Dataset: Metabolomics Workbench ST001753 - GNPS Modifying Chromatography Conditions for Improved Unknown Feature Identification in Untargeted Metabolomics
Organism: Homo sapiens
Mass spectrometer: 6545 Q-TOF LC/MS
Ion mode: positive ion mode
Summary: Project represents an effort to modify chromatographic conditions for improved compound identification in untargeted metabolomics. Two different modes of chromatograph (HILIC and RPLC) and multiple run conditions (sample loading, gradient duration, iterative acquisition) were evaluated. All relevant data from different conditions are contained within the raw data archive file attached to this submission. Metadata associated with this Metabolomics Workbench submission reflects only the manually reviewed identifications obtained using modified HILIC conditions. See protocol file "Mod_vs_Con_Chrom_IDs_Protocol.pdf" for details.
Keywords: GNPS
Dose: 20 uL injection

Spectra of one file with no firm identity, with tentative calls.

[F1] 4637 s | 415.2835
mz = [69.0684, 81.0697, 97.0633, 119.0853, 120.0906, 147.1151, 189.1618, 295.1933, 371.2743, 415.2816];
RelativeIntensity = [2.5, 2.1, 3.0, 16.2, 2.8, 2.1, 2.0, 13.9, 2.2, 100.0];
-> Tentative composition C24H40NaO4+.

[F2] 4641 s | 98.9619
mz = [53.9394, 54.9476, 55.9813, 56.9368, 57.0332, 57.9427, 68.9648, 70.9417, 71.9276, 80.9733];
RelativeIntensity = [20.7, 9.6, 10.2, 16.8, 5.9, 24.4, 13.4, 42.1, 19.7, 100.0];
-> Reads as inorganic or metal-containing ion.

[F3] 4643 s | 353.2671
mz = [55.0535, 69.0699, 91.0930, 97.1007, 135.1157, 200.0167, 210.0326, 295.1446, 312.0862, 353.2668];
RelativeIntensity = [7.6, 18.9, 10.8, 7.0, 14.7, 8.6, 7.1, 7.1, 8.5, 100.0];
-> By mass alone: 97.1007 C7H13+, 69.0699 C5H9+.

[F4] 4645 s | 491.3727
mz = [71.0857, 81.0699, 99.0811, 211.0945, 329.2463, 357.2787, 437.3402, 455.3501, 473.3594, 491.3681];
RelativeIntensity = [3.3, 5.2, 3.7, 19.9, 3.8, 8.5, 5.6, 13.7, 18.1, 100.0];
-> Tentative composition C28H52NaO5+. This spectrum alone may not be enough to confirm it.
Assigned peaks: m/z 491.3681 C28H52NaO5+ (precursor) | m/z 473.3594 C28H50NaO4+ loss of H2O | m/z 211.0945 C9H16NaO4+ | m/z 99.0811 C6H11O+ | m/z 81.0699 C6H9+ | m/z 71.0857 C5H11+

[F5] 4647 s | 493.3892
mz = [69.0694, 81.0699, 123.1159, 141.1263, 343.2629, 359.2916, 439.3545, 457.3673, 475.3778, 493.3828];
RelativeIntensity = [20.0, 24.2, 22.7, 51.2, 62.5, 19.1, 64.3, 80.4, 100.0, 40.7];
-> C30H53O5+; most likely C30H52O5 as [M+H]+. No structure assigned.
Assigned peaks: m/z 493.3828 C30H53O5+ (precursor) | m/z 475.3778 C30H51O4+ loss of H2O | m/z 457.3673 C30H49O3+ loss of 2 H2O | m/z 141.1263 C9H17O+ | m/z 123.1159 C9H15+ | m/z 81.0699 C6H9+ | m/z 69.0694 C5H9+

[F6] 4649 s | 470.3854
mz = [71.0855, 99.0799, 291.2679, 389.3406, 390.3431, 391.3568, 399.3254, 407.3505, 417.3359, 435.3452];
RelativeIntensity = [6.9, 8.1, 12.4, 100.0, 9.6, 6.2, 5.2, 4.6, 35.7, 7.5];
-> Tentative composition C27H52NO5+.
Assigned peaks: m/z 435.3452 C27H47O4+ loss of H2O + NH3 | m/z 417.3359 C27H45O3+ loss of 2 H2O + NH3 | m/z 407.3505 C26H47O3+ loss of CH5NO2 | m/z 399.3254 C27H43O2+ loss of H9NO3 | m/z 391.3568 C26H47O2+ loss of CH5NO3 | m/z 389.3406 C26H45O2+ loss of CH7NO3 | m/z 291.2679 C20H35O+ loss of C7H17NO4 | m/z 99.0799 C6H11O+ | m/z 71.0855 C5H11+

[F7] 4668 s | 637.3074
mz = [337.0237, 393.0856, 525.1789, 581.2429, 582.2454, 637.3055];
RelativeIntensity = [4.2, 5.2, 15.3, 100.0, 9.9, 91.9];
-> Formula candidates: C29H49O15+, score 0.86. If right, neutral C29H48O15, [M+H]+. Assuming C29H49O15+: assigned ions: 581.2429 C25H41O15+, 525.1789 C21H33O15+, 393.0856 C11H21O15+, 337.0237 C7H13O15+. Losses from the precursor: C4H8 to 581.2429.

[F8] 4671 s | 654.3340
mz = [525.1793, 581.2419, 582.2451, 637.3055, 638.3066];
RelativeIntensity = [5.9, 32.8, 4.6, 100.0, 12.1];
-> Tentative composition C33H54NO8P2+. This spectrum alone may not be enough to confirm it.
Assigned peaks: m/z 637.3055 C33H51O8P2+ loss of NH3 | m/z 581.2419 C29H43O8P2+ loss of C4H11N | m/z 525.1793 C25H35O8P2+ loss of C8H19N
Candidates for C33H50O8P2 [M+NH4]+, with the chance of each: CC(C)(C)c1ccc(OP2(=O)OCC3(CO2)COP(=O)(Oc2ccc(C(C)(C)C)cc2C(C)(C)C)OC3)c(C(C)(C)C)c1 25% | other 75%

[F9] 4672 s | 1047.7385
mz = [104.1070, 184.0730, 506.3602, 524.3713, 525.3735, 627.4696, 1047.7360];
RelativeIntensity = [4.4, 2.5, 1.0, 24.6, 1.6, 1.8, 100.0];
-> The ion is C52H109N2O14P2+.

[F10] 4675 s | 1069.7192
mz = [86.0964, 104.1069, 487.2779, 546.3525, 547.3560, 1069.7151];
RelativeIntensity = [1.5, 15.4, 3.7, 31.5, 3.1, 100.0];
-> The ion is C52H108N2NaO14P2+.

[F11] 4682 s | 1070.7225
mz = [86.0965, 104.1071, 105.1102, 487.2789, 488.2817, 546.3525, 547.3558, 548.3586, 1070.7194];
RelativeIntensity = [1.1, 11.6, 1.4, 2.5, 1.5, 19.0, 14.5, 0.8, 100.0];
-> By mass alone: 104.1071 C5H14NO+, 86.0965 C5H12N+. Often a marker: 104.1071 (choline); isomers are possible.

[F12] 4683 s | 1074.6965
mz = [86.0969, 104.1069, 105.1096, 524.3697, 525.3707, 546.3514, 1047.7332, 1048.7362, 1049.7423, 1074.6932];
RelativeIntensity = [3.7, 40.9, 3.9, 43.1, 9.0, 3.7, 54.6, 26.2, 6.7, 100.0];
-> By mass alone: 104.1069 C5H14NO+, 86.0969 C5H12N+. Often a marker: 104.1069 (choline); isomers are possible.

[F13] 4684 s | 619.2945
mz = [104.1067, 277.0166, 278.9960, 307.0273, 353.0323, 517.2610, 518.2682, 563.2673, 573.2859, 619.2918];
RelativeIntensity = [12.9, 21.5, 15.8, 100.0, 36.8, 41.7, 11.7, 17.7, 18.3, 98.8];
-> Tentative composition C25H43N6O12+. This spectrum alone may not be enough to confirm it.
Assigned peaks: m/z 619.2918 C25H43N6O12+ (precursor) | m/z 573.2859 C24H41N6O10+ loss of CH2O2 | m/z 563.2673 C22H39N6O11+ loss of C3H4O | m/z 517.2610 C21H37N6O9+ loss of C4H6O3 | m/z 353.0323 C7H9N6O11+ | m/z 307.0273 C6H7N6O9+ | m/z 104.1067 C5H14NO+

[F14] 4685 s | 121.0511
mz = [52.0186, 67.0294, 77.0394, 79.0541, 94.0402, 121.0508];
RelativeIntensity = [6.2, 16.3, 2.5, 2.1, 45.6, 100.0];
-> [M+H]+ of C5H4N4, probably Purine, c1ncc2nc[nH]c2n1.
Assigned peaks: m/z 121.0508 C5H5N4+ (precursor) | m/z 94.0402 C4H4N3+ loss of HCN | m/z 67.0294 C3H3N2+ loss of C2H2N2 | m/z 52.0186 C3H2N+ loss of C2H3N3
Candidates for C5H4N4 [M+H]+, with the chance of each: Purine, c1ncc2nc[nH]c2n1 85% | other 15%

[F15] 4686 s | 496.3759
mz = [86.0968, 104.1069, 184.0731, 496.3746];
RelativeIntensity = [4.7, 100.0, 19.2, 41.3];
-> Likely the lipid LPC O-17:0 (C25H54NO6P, [M+H]+).
Assigned peaks: m/z 496.3746 C25H55NO6P+ (precursor) | m/z 184.0731 C5H15NO4P+ | m/z 104.1069 C5H14NO+ | m/z 86.0968 C5H12N+

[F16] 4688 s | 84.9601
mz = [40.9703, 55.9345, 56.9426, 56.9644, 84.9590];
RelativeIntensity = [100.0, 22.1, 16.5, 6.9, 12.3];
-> Reads as inorganic or metal-containing ion.

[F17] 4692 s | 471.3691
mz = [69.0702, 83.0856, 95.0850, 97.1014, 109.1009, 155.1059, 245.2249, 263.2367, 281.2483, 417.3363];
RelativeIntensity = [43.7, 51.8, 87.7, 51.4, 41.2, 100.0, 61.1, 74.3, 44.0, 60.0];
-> Tentative composition C27H51O6+.
Assigned peaks: m/z 417.3363 C27H45O3+ loss of 3 H2O | m/z 263.2367 C18H31O+ | m/z 155.1059 C9H15O2+ | m/z 109.1009 C8H13+ | m/z 97.1014 C7H13+ | m/z 95.0850 C7H11+ | m/z 83.0856 C6H11+ | m/z 69.0702 C5H9+

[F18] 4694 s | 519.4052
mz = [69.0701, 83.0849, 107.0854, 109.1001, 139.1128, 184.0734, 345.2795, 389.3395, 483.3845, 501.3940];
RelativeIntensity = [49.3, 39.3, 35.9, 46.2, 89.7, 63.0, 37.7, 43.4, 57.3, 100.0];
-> Losses from the precursor: H2O to 501.3940. By mass alone: 107.0854 C8H11+, 83.0849 C6H11+, 69.0701 C5H9+.

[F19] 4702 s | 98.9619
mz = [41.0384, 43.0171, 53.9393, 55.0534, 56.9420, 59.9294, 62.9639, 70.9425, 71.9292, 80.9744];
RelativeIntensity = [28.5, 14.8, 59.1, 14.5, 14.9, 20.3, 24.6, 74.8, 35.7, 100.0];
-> Reads as inorganic or metal-containing ion.

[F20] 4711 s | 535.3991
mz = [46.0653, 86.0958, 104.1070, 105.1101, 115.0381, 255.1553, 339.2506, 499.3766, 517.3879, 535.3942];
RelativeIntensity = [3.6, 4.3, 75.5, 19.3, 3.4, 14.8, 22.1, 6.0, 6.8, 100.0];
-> By mass alone: 104.1070 C5H14NO+, 86.0958 C5H12N+. Often a marker: 104.1070 (choline); isomers are possible.

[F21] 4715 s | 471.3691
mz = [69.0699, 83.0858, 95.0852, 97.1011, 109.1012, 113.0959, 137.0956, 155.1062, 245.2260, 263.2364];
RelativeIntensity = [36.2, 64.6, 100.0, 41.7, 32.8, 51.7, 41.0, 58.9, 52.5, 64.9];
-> Tentative composition C27H51O6+.
Assigned peaks: m/z 263.2364 C18H31O+ | m/z 245.2260 C18H29+ | m/z 155.1062 C9H15O2+ | m/z 137.0956 C9H13O+ | m/z 113.0959 C7H13O+ | m/z 109.1012 C8H13+ | m/z 97.1011 C7H13+ | m/z 95.0852 C7H11+ | m/z 83.0858 C6H11+ | m/z 69.0699 C5H9+

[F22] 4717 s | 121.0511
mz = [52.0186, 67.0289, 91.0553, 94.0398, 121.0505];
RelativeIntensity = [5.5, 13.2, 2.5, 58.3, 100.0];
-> [M+H]+ of C5H4N4, probably Purine, c1ncc2nc[nH]c2n1.
Assigned peaks: m/z 121.0505 C5H5N4+ (precursor) | m/z 94.0398 C4H4N3+ loss of HCN | m/z 67.0289 C3H3N2+ loss of C2H2N2 | m/z 52.0186 C3H2N+ loss of C2H3N3
Candidates for C5H4N4 [M+H]+, with the chance of each: Purine, c1ncc2nc[nH]c2n1 85% | other 15%

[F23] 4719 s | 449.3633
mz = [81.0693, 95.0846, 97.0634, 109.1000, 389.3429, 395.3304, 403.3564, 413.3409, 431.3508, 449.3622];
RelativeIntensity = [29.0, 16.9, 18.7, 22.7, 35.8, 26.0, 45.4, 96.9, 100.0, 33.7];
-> Tentative composition C28H49O4+.
Assigned peaks: m/z 449.3622 C28H49O4+ (precursor) | m/z 431.3508 C28H47O3+ loss of H2O | m/z 413.3409 C28H45O2+ loss of 2 H2O | m/z 403.3564 C27H47O2+ loss of CH2O2 | m/z 395.3304 C28H43O+ loss of 3 H2O | m/z 95.0846 C7H11+ | m/z 81.0693 C6H9+

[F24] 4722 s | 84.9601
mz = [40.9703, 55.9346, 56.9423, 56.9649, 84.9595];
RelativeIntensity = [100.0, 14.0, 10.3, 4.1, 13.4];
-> Reads as inorganic or metal-containing ion.

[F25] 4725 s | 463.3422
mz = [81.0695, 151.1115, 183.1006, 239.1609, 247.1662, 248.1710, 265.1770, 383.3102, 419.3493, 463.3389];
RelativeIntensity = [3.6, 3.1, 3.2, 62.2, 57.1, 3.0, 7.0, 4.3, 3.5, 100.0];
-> Tentative composition C28H47O5+. This spectrum alone may not be enough to confirm it. Some main peaks are unassigned, so the spectrum may be mixed.

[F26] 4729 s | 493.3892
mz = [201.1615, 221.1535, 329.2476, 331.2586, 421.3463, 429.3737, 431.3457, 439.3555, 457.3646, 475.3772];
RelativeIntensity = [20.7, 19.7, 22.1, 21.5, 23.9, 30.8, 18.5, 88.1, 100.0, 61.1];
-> Losses from the precursor: H2O to 475.3772, 3 H2O to 439.3555.

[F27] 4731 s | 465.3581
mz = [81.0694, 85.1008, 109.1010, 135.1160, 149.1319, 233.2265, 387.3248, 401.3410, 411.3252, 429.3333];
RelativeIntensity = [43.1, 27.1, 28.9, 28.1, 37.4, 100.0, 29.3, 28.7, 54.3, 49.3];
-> Tentative composition C28H49O5+.
Assigned peaks: m/z 411.3252 C28H43O2+ loss of 3 H2O | m/z 401.3410 C27H45O2+ loss of CH2O2 + H2O | m/z 387.3248 C26H43O2+ loss of C2H6O3 | m/z 233.2265 C17H29+ | m/z 149.1319 C11H17+ | m/z 135.1160 C10H15+ | m/z 109.1010 C8H13+ | m/z 85.1008 C6H13+ | m/z 81.0694 C6H9+

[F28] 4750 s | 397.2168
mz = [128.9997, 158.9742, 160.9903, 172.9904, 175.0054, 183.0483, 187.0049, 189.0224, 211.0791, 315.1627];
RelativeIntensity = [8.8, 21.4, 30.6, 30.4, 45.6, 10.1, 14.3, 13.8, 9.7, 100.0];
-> Formula candidates: C20H33N2O4S+, score 0.29.

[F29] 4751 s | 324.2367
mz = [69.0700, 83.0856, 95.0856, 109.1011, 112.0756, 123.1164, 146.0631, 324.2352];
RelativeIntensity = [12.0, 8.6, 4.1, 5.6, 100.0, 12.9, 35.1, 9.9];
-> Tentative composition C19H34NOS+.
Assigned peaks: m/z 324.2352 C19H34NOS+ (precursor) | m/z 146.0631 C6H12NOS+ loss of C13H22 | m/z 123.1164 C9H15+ | m/z 112.0756 C6H10NO+ | m/z 109.1011 C8H13+ | m/z 95.0856 C7H11+ | m/z 83.0856 C6H11+ | m/z 69.0700 C5H9+

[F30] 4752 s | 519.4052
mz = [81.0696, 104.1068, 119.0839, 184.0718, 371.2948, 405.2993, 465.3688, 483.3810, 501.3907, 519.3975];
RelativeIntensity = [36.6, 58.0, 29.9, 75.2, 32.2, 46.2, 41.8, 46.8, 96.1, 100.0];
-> Losses from the precursor: 2 H2O to 483.3810. By mass alone: 104.1068 C5H14NO+, 81.0696 C6H9+. Often a marker: 104.1068 (choline); isomers are possible.

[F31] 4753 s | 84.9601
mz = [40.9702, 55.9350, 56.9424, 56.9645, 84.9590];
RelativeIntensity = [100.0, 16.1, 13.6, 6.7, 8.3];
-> Reads as inorganic or metal-containing ion.

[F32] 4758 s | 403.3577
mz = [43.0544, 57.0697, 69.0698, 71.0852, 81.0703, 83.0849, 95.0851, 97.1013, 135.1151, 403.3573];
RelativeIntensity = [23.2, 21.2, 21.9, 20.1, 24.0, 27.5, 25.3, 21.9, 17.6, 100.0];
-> Tentative composition C27H47O2+.
Assigned peaks: m/z 403.3573 C27H47O2+ (precursor) | m/z 97.1013 C7H13+ | m/z 95.0851 C7H11+ | m/z 83.0849 C6H11+ | m/z 81.0703 C6H9+ | m/z 71.0852 C5H11+ | m/z 69.0698 C5H9+ | m/z 57.0697 C4H9+ | m/z 43.0544 C3H7+
Candidates for C27H46O2 [M+H]+, with the chance of each: 4beta-hydroxy-cholesterol (LMST01010014), CC(C)CCCC(C)C1CCC2C3CC=C4C(O)C(O)CCC4(C)C3CCC12C 30% | CC(C)CCCC(C)C1CCC2C3CC4OC45CC(O)CCC5(C)C3CCC12C 14% | 25-Hydroxycholesterol, CC(CCCC(C)(C)O)C1CCC2C3CC=C4CC(O)CCC4(C)C3CCC12C 5% | other 51%

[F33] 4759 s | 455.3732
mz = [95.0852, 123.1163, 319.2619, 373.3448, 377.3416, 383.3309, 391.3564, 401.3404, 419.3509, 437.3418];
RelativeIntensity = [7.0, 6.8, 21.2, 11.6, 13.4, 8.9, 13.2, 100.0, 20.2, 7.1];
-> Tentative composition C27H51O5+.
Assigned peaks: m/z 419.3509 C27H47O3+ loss of 2 H2O | m/z 401.3404 C27H45O2+ loss of 3 H2O | m/z 391.3564 C26H47O2+ loss of CH2O2 + H2O | m/z 383.3309 C27H43O+ loss of H8O4 | m/z 377.3416 C25H45O2+ loss of C2H6O3 | m/z 373.3448 C26H45O+ loss of CH6O4 | m/z 123.1163 C9H15+ | m/z 95.0852 C7H11+

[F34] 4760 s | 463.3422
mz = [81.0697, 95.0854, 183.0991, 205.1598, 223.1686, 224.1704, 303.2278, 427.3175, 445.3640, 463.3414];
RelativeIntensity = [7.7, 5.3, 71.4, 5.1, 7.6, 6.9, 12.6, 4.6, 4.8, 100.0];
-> Tentative composition C28H47O5+. This spectrum alone may not be enough to confirm it.
